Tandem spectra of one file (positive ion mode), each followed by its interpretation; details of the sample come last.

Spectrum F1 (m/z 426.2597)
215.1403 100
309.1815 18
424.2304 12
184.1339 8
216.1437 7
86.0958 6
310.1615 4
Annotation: C21H36N3O6+; most likely C21H35N3O6 as [M+H]+. No structure assigned. Confidence 0.76. RT 198 s.

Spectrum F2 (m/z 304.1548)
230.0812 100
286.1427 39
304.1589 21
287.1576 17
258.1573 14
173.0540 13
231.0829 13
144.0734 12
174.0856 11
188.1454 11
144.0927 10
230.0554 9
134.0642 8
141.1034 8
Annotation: Best ion formula, uncertain: C17H22NO4+. Confidence 0.87. RT 199 s.
Ranked candidates for C17H21NO4 [M+H]+: Hydromorphinol, CN1CCC23c4c5ccc(O)c4OC2C(O)CCC3(O)C1C5: 24% | COc1ccc(-c2cc(C3(O)CCOC(C)(C)C3)on2)cc1: 4% | something else: 72%

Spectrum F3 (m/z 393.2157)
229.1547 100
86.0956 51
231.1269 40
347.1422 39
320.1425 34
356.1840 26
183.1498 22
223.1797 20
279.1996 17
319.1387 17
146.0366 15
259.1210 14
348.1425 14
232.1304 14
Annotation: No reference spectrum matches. Formula: undetermined. Small ions: 86.0956 C5H12N+. RT 200 s.

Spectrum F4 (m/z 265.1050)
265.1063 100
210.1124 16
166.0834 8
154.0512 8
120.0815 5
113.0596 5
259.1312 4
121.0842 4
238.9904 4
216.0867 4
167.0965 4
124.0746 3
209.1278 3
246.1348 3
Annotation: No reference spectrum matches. Formula: undetermined. RT 202 s.

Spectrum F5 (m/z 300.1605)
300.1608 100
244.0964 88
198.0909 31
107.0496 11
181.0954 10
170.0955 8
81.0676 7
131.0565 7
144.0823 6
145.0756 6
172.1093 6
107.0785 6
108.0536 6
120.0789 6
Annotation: C18H22NO3+; most likely C18H21NO3 as [M+H]+. No structure assigned. Confidence 0.83. RT 202 s.

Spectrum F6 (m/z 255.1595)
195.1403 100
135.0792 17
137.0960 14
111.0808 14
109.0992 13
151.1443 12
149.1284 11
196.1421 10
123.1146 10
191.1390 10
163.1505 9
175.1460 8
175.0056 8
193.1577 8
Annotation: The ion is C14H23O4+. Much of the strong signal is not assigned to this ion. RT 202 s.

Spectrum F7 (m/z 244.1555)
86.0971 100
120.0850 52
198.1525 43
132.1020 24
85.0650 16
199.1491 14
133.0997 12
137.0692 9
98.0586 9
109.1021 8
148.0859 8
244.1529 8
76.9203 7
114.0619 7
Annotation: The ion is C12H22NO4+. Class: Carboxylic acids and derivatives. A better scan would help confirm this. Confidence 0.96. RT 203 s.

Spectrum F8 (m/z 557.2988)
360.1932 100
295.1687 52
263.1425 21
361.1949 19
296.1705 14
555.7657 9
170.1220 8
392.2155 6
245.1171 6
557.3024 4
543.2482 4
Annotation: C29H41N4O7+; most likely C29H40N4O7 as [M+H]+. No structure assigned. Confidence 0.78. RT 203 s.

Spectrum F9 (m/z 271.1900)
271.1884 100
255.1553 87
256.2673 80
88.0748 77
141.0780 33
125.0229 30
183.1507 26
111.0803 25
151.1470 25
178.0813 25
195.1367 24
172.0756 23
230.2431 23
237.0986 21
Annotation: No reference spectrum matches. Formula: undetermined. RT 203 s.

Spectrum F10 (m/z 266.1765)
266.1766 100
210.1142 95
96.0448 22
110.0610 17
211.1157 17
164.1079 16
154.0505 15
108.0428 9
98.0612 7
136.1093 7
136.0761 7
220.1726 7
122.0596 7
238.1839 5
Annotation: Best ion formula, uncertain: C15H24NO3+. Confidence 0.84. RT 204 s.

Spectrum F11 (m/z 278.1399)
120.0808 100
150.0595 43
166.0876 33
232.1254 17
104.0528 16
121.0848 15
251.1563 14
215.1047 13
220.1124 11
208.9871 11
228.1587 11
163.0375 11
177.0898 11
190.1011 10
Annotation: C15H20NO4+; most likely C15H19NO4 as [M+H]+. No structure assigned. RT 206 s.

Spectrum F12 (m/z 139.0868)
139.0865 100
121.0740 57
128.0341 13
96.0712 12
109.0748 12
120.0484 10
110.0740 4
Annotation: The ion is C7H11N2O+. A better scan would help confirm this. RT 206 s.

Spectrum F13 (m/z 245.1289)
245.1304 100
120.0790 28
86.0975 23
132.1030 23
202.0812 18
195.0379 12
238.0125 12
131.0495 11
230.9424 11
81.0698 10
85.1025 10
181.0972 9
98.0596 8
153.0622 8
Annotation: C14H17N2O2+; most likely C14H16N2O2 as [M+H]+. No structure assigned. RT 207 s.

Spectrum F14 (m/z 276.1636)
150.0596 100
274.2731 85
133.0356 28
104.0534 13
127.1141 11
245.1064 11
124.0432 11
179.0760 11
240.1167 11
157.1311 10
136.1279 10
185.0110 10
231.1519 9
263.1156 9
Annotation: Tentatively Met-C8:0, CCCCCCCC(=O)NC(CCSC)C(=O)O or a related isomer (C13H25NO3S, [M+H]+). RT 208 s.

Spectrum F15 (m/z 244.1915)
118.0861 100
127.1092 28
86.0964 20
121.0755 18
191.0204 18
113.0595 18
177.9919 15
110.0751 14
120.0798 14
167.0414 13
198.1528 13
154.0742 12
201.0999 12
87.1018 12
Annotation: C13H26NO3+; most likely C13H25NO3 as [M+H]+. No structure assigned. Much of the strong signal is not assigned to this ion. RT 210 s.

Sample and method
Study organism: Homo sapiens
Acquired on: maXis
Setting: anaerobic
Material: culture supernatant
Strain: Parabacteroides johnsonii CL02T12C29
Medium: tryptic soy broth
Method: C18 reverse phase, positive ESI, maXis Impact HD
Extract: SPE, 100% methanol elution
Title: HMP cultures full set
Keywords: bacteria, cultures, gut
